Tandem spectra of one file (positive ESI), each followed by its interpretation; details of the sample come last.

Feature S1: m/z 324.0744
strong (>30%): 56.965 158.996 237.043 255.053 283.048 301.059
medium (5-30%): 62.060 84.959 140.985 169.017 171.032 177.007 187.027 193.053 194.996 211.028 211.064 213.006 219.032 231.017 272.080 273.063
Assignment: Likely metal adduct ion. It comes off at 1.7 min.

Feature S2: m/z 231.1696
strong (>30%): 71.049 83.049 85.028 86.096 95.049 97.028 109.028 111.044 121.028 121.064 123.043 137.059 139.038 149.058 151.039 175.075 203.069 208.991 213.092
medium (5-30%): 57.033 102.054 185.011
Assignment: C11H23N2O3+; most likely C11H19NO3 as [M+NH4]+. No structure assigned. This scan alone may not settle the call. It comes off at 1.8 min.
Peak assignments: 123.043 C7H7O2+; 121.064 C8H9O+; 121.028 C7H5O2+; 111.044 C6H7O2+; 109.028 C6H5O2+; 102.054 C4H8NO2+; 97.028 C5H5O2+; 95.049 C6H7O+; 86.096 C5H12N+; 85.028 C4H5O2+; 83.049 C5H7O+; 71.049 C4H7O+; 57.033 C3H5O+

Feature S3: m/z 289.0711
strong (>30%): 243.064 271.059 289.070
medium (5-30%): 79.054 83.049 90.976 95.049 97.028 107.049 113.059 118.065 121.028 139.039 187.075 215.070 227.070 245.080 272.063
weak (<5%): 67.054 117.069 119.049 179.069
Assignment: Ion formula probably C15H13O6+. This scan alone may not settle the call. It comes off at 1.7 min.
Peak assignments: 289.070 precursor; 271.059 C15H11O5+ (H2O lost); 245.080 C14H13O4+ (CO2 lost); 243.064 C14H11O4+ (CH2O2 lost); 227.070 C14H11O3+ (CH2O3 lost); 215.070 C13H11O3+ (C2H2O3 lost); 187.075 C12H11O2+; 139.039 C7H7O3+; 121.028 C7H5O2+; 119.049 C8H7O+; 117.069 C9H9+; 107.049 C7H7O+; 97.028 C5H5O2+; 95.049 C6H7O+; 83.049 C5H7O+; 79.054 C6H7+; 67.054 C5H7+

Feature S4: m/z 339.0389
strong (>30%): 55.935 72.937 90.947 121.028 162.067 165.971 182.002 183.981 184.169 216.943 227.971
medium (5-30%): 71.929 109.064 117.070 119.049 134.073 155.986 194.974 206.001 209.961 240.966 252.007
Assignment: Likely iron adduct ion: FeC13H17NO6+. It comes off at 1.7 min.

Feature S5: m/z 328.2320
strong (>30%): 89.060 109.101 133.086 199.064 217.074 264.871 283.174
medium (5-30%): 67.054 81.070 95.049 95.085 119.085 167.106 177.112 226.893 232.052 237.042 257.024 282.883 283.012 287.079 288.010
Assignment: Ion formula probably C14H34NO7+. This scan alone may not settle the call. It comes off at 1.7 min.
Peak assignments: 283.174 C12H27O7+ (C2H7N lost); 177.112 C8H17O4+; 167.106 C10H15O2+; 133.086 C6H13O3+; 119.085 C9H11+; 109.101 C8H13+; 95.085 C7H11+; 95.049 C6H7O+; 89.060 C4H9O2+; 81.070 C6H9+; 67.054 C5H7+
Possible structures for C14H30O7 [M+NH4]+ (probability): CCOCCOCCOCCOCCOCCOCCO: 0.18; CCC(O)COCCOCCOCCOCCOCCO: 0.04; other: 0.78

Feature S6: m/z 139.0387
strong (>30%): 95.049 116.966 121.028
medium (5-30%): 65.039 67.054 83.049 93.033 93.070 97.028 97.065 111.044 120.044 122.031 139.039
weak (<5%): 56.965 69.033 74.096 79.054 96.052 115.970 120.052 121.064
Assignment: C7H7O3+; most likely C7H6O3 as [M+H]+. No structure assigned. It comes off at 1.7 min.
Peak assignments: 139.039 precursor; 121.028 C7H5O2+ (H2O lost); 111.044 C6H7O2+ (CO lost); 97.028 C5H5O2+ (C2H2O lost); 95.049 C6H7O+ (CO2 lost); 93.033 C6H5O+ (CH2O2 lost); 83.049 C5H7O+ (C2O2 lost); 69.033 C4H5O+ (C3H2O2 lost); 67.054 C5H7+ (C2O3 lost); 65.039 C5H5+ (C2H2O3 lost)
Possible structures for C7H6O3 [M+H]+ (probability): 3-(furan-2-yl)prop-2-enoic acid, O=C(O)C=Cc1ccco1: 0.13; 5-(2-oxopropylidene)furan-2-one, CC(=O)C=C1C=CC(=O)O1: 0.05; other: 0.82

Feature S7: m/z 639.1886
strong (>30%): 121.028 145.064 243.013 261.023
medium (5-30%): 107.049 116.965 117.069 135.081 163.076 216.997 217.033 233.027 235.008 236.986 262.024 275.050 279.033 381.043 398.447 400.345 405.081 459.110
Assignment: Low-mass fragments fit 135.081 C9H11O+, 117.069 C9H9+, 107.049 C7H7O+. No confident formula. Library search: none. It comes off at 1.7 min.

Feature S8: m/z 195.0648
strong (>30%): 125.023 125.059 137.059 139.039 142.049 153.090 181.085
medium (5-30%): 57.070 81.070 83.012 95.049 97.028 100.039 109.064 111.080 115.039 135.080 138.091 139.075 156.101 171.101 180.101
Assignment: C10H11O4+; most likely C10H10O4 as [M+H]+. No structure assigned. It comes off at 1.8 min.
Peak assignments: 139.075 C8H11O2+ (C2O2 lost); 139.039 C7H7O3+ (C3H4O lost); 137.059 C8H9O2+ (C2H2O2 lost); 125.059 C7H9O2+ (C3H2O2 lost); 125.023 C6H5O3+ (C4H6O lost); 115.039 C5H7O3+ (C5H4O lost); 111.080 C7H11O+ (C3O3 lost); 109.064 C7H9O+ (C3H2O3 lost); 97.028 C5H5O2+ (C5H6O2 lost); 95.049 C6H7O+; 83.012 C4H3O2+; 81.070 C6H9+

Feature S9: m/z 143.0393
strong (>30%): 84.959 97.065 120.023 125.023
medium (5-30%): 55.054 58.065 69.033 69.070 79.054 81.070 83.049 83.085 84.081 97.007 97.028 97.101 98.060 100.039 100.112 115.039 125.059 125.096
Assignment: Low-mass fragments fit 98.060 C5H8NO+, 97.065 C6H9O+, 83.049 C5H7O+, 81.070 C6H9+, 79.054 C6H7+, 69.070 C5H9+, 69.033 C4H5O+. No confident formula. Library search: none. It comes off at 1.9 min.

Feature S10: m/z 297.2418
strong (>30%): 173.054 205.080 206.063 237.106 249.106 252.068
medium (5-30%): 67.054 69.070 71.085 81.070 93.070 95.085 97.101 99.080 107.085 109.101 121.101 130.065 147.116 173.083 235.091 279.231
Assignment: Composition C18H33O3+; not identified further. Some main peaks are unassigned, so the spectrum may be mixed. It comes off at 1.7 min.

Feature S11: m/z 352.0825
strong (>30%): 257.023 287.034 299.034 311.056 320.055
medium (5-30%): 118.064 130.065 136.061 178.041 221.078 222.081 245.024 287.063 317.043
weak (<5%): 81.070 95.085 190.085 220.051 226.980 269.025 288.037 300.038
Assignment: Ion formula probably C13H20Cl2N3O4+. It comes off at 1.7 min.
Peak assignments: 320.055 C12H16Cl2N3O3+ (CH4O lost); 311.056 C11H17Cl2N2O4+ (C2H3N lost); 299.034 C13H13Cl2N2O2+ (2 H2O + NH3 lost); 287.034 C12H13Cl2N2O2+ (CH7NO2 lost); 257.023 C11H11Cl2N2O+ (C2H9NO3 lost); 245.024 C10H11Cl2N2O+; 220.051 C12H11ClNO+; 190.085 C11H12NO2+; 178.041 C10H9ClN+; 130.065 C9H8N+; 118.064 C8H8N+; 95.085 C7H11+; 81.070 C6H9+

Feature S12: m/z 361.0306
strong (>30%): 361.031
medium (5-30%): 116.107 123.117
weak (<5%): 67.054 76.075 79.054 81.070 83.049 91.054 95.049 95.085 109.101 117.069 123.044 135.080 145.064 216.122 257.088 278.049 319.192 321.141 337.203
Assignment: Low-mass fragments fit 135.080 C9H11O+, 123.117 C9H15+, 123.044 C7H7O2+, 117.069 C9H9+, 116.107 C6H14NO+, 109.101 C8H13+, 95.085 C7H11+, 95.049 C6H7O+, 91.054 C7H7+, 83.049 C5H7O+, 81.070 C6H9+, 79.054 C6H7+, 76.075 C3H10NO+, 67.054 C5H7+. No confident formula. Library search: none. It comes off at 1.8 min.

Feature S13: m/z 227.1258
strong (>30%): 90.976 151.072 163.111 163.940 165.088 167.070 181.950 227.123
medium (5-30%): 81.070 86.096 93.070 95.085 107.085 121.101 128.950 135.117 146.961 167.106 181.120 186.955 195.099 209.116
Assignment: Mass differences fit H2O to 209.116, CH4O to 195.099, C2H4O2 to 167.106, CH2O2 + H2O to 163.111. Low-mass fragments fit 163.111 C11H15O+, 135.117 C10H15+, 107.085 C8H11+, 95.085 C7H11+, 93.070 C7H9+, 86.096 C5H12N+, 81.070 C6H9+. Possible markers: 86.096 (leucine or isoleucine immonium). No confident formula. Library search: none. It comes off at 1.9 min.

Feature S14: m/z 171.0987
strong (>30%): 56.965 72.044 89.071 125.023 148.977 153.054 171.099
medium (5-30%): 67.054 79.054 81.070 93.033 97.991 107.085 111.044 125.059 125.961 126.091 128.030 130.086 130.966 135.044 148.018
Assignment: Low-mass fragments fit 130.086 C6H12NO2+, 126.091 C7H12NO+, 125.059 C7H9O2+, 111.044 C6H7O2+. No confident formula. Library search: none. It comes off at 1.7 min.

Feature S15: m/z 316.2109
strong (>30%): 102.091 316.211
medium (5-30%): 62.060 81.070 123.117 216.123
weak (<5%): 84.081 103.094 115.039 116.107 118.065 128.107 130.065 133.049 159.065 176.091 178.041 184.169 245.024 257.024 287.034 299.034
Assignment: [M+H]+ of C16H29NO5; a weak lead is COC(=O)CCC(=O)OCCN1C(C)(C)CC(O)CC1(C)C or something close to it. It comes off at 1.8 min.
Peak assignments: 316.211 precursor; 216.123 C10H18NO4+; 128.107 C7H14NO+; 123.117 C9H15+; 115.039 C5H7O3+; 102.091 C5H12NO+; 81.070 C6H9+; 62.060 C2H8NO+
Possible structures for C16H29NO5 [M+H]+ (probability): COC(=O)CCC(=O)OCCN1C(C)(C)CC(O)CC1(C)C: 0.17; C=C(CC(=O)OC)OOCCN1C(C)(C)CC(O)CC1(C)C: 0.06; COC(=O)CCC(=O)OCCN1C(C)(C)CCC(O)C1(C)C: 0.05; COC(=O)CCC(=O)OC1CC(C)(C)N(CCO)C(C)(C)C1 (in silico): 0.03; other: 0.69

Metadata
Organism: Alternaria
MS platform: Q Exactive
Preparation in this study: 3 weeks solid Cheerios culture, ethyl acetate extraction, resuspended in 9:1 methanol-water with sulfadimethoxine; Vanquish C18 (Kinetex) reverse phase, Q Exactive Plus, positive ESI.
Material: fungal culture extract
Method: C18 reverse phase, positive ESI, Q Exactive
Time: 3 weeks
Extract: ethyl acetate
Project: Chemical and Genetic Fungal Diversity
Keywords: LCMS, ALTERNARIA
